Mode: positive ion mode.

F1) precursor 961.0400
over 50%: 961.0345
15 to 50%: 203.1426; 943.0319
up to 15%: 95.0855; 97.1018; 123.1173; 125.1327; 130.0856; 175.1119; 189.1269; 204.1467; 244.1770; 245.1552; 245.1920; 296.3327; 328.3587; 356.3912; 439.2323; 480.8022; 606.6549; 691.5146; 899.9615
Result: Losses from the precursor: H2O to 943.0319. By mass alone: 125.1327 C9H17+, 123.1173 C9H15+, 97.1018 C7H13+, 95.0855 C7H11+. No formula scored well. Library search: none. It comes off at 74.2 min.

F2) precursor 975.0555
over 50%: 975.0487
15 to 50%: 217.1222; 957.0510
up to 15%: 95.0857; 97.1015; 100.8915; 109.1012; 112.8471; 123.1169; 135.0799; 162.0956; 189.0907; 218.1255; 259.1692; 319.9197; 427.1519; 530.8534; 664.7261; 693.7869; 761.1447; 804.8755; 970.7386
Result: Losses from the precursor: H2O to 957.0510. By mass alone: 123.1169 C9H15+, 109.1012 C8H13+, 97.1015 C7H13+, 95.0857 C7H11+. No formula scored well. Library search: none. It comes off at 74.2 min.

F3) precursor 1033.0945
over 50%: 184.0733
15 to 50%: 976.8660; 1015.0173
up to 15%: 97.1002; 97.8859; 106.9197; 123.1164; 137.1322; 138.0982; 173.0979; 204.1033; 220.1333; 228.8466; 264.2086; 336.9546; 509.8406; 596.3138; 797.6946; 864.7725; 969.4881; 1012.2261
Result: By mass alone: 137.1322 C10H17+, 123.1164 C9H15+, 97.1002 C7H13+. No formula scored well. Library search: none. It comes off at 74.2 min.

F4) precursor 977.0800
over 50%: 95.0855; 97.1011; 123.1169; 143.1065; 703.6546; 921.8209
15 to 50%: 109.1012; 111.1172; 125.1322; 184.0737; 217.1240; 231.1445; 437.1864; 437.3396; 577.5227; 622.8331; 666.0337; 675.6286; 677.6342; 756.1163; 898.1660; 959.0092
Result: By mass alone: 125.1322 C9H17+, 123.1169 C9H15+, 111.1172 C8H15+, 109.1012 C8H13+, 97.1011 C7H13+, 95.0855 C7H11+. No formula scored well. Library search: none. It comes off at 74.3 min.

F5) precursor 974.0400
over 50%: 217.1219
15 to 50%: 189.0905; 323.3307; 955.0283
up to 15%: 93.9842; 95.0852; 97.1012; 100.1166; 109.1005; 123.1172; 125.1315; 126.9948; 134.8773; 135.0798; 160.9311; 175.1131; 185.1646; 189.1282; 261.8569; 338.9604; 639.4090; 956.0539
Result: By mass alone: 125.1315 C9H17+, 123.1172 C9H15+, 109.1005 C8H13+, 97.1012 C7H13+, 95.0852 C7H11+. No formula scored well. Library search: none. It comes off at 74.3 min.

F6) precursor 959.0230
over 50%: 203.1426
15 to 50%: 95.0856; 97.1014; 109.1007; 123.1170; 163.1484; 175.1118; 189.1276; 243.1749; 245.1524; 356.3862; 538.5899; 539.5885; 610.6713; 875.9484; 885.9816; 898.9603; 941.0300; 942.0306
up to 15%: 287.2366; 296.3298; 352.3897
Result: By mass alone: 163.1484 C12H19+, 123.1170 C9H15+, 109.1007 C8H13+, 97.1014 C7H13+, 95.0856 C7H11+. No formula scored well. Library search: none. It comes off at 74.4 min.

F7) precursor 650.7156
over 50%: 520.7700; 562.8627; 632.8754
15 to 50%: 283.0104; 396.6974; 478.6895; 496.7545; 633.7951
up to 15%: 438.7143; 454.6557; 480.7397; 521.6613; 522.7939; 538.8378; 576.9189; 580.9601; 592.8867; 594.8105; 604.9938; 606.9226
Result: Composition C44H92NO+; not identified further. A better scan would help confirm this. It comes off at 74.4 min.

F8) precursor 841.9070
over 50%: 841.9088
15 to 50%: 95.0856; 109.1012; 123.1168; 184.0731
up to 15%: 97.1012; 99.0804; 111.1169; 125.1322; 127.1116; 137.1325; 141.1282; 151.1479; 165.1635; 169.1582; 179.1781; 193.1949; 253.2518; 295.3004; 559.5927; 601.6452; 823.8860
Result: By mass alone: 165.1635 C12H21+, 151.1479 C11H19+, 137.1325 C10H17+, 125.1322 C9H17+, 123.1168 C9H15+, 111.1169 C8H15+, 109.1012 C8H13+, 97.1012 C7H13+, 95.0856 C7H11+. No formula scored well. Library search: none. It comes off at 74.4 min.

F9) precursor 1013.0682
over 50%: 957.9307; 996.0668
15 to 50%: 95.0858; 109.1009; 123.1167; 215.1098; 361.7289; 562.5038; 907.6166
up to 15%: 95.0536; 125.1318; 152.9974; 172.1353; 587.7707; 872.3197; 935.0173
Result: By mass alone: 125.1318 C9H17+, 123.1167 C9H15+, 109.1009 C8H13+, 95.0858 C7H11+. No formula scored well. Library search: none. It comes off at 74.4 min.

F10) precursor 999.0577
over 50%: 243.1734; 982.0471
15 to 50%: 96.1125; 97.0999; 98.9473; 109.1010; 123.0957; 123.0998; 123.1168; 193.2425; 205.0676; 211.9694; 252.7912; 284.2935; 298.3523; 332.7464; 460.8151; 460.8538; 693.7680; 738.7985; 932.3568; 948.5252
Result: By mass alone: 123.1168 C9H15+, 109.1010 C8H13+. No formula scored well. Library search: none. It comes off at 74.5 min.

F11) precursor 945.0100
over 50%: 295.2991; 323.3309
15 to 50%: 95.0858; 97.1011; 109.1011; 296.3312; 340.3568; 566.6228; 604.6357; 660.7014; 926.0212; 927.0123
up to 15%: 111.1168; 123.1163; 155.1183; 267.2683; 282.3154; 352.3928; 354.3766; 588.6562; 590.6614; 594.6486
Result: By mass alone: 155.1183 C8H15N2O+, 123.1163 C9H15+, 111.1168 C8H15+, 109.1011 C8H13+, 97.1011 C7H13+, 95.0858 C7H11+. No formula scored well. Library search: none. It comes off at 74.5 min.

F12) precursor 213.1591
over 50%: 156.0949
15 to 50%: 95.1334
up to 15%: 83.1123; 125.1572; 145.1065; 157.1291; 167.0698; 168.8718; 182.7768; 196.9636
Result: Ion formula probably C11H21N2O2+. Some main peaks are unassigned, so the spectrum may be mixed. It comes off at 74.6 min.

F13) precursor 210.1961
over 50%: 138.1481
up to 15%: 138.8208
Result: Composition C12H24N3+; not identified further. A better scan would help confirm this. Some main peaks are unassigned, so the spectrum may be mixed. It comes off at 74.7 min.

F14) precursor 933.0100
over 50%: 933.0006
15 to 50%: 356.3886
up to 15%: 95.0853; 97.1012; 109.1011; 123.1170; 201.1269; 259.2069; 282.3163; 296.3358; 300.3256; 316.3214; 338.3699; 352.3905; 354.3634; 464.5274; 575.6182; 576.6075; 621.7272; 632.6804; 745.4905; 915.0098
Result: By mass alone: 123.1170 C9H15+, 109.1011 C8H13+, 97.1012 C7H13+, 95.0853 C7H11+. No formula scored well. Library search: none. It comes off at 74.7 min.

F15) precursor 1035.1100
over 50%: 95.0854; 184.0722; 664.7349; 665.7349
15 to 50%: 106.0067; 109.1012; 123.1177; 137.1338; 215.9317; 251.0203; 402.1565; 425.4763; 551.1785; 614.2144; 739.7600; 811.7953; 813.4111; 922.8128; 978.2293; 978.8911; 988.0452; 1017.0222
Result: By mass alone: 123.1177 C9H15+, 109.1012 C8H13+, 95.0854 C7H11+. No formula scored well. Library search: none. It comes off at 74.8 min.

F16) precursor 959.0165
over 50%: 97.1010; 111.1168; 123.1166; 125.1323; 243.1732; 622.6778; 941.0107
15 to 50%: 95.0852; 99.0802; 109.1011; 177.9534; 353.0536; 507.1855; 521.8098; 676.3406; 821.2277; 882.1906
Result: Losses from the precursor: H2O to 941.0107. By mass alone: 125.1323 C9H17+, 123.1166 C9H15+, 111.1168 C8H15+, 109.1011 C8H13+, 97.1010 C7H13+, 95.0852 C7H11+. No formula scored well. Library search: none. It comes off at 74.8 min.

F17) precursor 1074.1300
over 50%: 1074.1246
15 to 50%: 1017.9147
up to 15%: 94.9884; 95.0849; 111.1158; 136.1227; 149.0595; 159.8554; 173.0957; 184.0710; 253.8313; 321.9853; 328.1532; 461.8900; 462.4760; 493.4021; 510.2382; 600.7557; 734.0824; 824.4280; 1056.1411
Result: By mass alone: 111.1158 C8H15+, 95.0849 C7H11+. No formula scored well. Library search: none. It comes off at 74.9 min.

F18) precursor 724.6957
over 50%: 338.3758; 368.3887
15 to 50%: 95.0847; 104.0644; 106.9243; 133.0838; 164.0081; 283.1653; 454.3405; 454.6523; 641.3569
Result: Ion formula probably C49H90NO2+. It comes off at 75.1 min.

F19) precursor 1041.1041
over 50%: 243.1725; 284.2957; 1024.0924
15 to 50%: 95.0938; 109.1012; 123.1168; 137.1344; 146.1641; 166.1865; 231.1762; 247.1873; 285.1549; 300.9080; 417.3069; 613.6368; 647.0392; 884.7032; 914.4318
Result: By mass alone: 146.1641 C7H20N3+, 123.1168 C9H15+, 109.1012 C8H13+. No formula scored well. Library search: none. It comes off at 75.2 min.

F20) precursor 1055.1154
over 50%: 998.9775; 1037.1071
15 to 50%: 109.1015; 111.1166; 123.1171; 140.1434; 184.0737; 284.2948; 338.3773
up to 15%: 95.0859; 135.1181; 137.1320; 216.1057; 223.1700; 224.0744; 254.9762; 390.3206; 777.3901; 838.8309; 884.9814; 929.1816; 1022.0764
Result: Losses from the precursor: H2O to 1037.1071. By mass alone: 140.1434 C9H18N+, 137.1320 C10H17+, 123.1171 C9H15+, 111.1166 C8H15+, 109.1015 C8H13+, 95.0859 C7H11+. No formula scored well. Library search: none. It comes off at 75.3 min.

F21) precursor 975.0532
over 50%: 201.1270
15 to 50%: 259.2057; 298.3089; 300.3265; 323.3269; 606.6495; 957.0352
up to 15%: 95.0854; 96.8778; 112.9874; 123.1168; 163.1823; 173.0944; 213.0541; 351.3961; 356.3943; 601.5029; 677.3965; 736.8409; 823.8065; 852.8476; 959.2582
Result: By mass alone: 123.1168 C9H15+, 95.0854 C7H11+. No formula scored well. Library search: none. It comes off at 75.3 min.

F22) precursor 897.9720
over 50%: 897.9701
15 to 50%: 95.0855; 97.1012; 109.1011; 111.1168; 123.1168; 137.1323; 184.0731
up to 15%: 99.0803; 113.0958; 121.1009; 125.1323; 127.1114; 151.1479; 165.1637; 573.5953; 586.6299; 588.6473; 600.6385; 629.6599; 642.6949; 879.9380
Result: By mass alone: 165.1637 C12H21+, 151.1479 C11H19+, 137.1323 C10H17+, 125.1323 C9H17+, 123.1168 C9H15+, 121.1009 C9H13+, 111.1168 C8H15+, 109.1011 C8H13+, 97.1012 C7H13+, 95.0855 C7H11+. No formula scored well. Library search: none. It comes off at 75.4 min.

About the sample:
Species: Homo sapiens
MS platform: LTQ Orbitrap Velos
Preparation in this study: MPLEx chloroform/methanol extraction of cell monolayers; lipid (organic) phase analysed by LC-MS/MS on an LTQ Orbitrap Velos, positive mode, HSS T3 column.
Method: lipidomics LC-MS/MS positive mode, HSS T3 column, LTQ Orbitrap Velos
Time: 12 h
Treatment: mock infection
Material: primary human airway epithelial cells
Title: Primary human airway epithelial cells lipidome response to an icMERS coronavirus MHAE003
